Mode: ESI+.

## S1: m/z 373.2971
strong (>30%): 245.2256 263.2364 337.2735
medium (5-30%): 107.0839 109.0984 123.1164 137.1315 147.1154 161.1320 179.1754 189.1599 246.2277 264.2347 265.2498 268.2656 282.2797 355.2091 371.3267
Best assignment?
Best ion formula, uncertain: C21H41O5+. It comes off at 5.7 min.
Peak assignments: 107.0839: C8H11+; 123.1164: C9H15+; 137.1315: C10H17+; 147.1154: C11H15+; 161.1320: C12H17+; 245.2256: C18H29+; 263.2364: C18H31O+; 265.2498: C18H33O+; 337.2735: C21H37O3+

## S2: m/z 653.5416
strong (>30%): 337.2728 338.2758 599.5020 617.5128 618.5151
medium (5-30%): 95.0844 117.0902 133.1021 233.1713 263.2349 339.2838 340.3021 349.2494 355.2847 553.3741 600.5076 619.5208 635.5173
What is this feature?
C39H73O7+; most likely C39H72O7 as [M+H]+. No structure assigned. It comes off at 8.5 min.
Peak assignments: 95.0844: C7H11+; 117.0902: C6H13O2+; 133.1021: C10H13+; 233.1713: C12H25O4+; 263.2349: C18H31O+; 337.2728: C21H37O3+; 339.2838: C21H39O3+; 349.2494: C25H33O+; 355.2847: C21H39O4+; 599.5020: C39H67O4+; 617.5128: C39H69O5+; 635.5173: C39H71O6+

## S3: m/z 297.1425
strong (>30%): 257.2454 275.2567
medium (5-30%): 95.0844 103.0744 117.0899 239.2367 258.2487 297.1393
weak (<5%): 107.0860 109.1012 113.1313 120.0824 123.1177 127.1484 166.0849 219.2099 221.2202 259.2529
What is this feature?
Best ion formula, uncertain: C12H22N2NaO5+. This ion alone may not settle the call. Much of the strong signal is not assigned to this ion. It comes off at 2.0 min.

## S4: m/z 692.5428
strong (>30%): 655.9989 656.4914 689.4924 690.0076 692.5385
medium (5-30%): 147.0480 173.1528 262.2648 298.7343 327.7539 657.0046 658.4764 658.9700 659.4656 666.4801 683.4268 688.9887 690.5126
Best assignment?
Best ion formula, uncertain: C39H75NNaO7+. This ion alone may not settle the call. Much of the strong signal is not assigned to this ion. It comes off at 9.3 min.

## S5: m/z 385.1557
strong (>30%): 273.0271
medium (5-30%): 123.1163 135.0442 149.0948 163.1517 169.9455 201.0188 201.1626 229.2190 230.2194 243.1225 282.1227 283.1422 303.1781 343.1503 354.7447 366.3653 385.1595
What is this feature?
[M+Na]+ of C20H27O4P; best candidate, uncertain: 2-Ethylhexyl diphenyl phosphate, CCCCC(CC)COP(=O)(Oc1ccccc1)Oc1ccccc1. A better scan would help confirm this. It comes off at 7.0 min.
Peak assignments: 123.1163: C9H15+; 149.0948: C10H13O+; 273.0271: C12H11NaO4P+
Candidates for C20H27O4P [M+Na]+, with the chance of each: 2-Ethylhexyl diphenyl phosphate, CCCCC(CC)COP(=O)(Oc1ccccc1)Oc1ccccc1: 0.54; not listed: 0.46

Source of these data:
Organism or sample type: Homo sapiens
Acquired on: maXis
Material: skin swab
Dataset: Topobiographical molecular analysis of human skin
